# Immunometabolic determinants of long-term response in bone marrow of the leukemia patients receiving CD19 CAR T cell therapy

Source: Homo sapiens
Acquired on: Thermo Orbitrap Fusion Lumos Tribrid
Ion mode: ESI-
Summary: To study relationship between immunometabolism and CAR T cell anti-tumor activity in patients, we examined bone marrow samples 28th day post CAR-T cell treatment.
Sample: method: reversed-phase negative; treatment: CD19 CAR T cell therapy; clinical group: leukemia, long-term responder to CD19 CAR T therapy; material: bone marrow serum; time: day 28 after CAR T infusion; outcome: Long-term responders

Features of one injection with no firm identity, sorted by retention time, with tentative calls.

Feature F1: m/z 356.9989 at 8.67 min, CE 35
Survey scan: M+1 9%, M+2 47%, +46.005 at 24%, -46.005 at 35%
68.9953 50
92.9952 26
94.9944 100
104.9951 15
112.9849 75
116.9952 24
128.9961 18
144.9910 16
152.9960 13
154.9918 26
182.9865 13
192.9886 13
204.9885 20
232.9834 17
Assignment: Formula: undetermined. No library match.

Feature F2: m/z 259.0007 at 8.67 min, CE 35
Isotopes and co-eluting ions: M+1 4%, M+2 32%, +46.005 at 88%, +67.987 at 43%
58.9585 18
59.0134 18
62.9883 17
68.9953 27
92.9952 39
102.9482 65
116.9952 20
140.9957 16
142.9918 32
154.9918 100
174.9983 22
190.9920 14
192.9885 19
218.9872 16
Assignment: Formula: undetermined. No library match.

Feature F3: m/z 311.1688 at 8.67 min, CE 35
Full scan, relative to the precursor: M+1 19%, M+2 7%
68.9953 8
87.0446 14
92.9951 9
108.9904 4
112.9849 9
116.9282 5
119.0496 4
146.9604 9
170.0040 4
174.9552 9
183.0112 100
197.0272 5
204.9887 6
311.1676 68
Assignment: Likely formula C17H28O3S ([M-H]-, ion C17H27O3S-). This scan alone may not settle the call. Confidence 0.87.
Candidates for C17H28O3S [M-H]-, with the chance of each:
- 0.13 4-undecylbenzenesulfonic acid, CCCCCCCCCCCc1ccc(S(=O)(=O)O)cc1
- 0.87 none of these
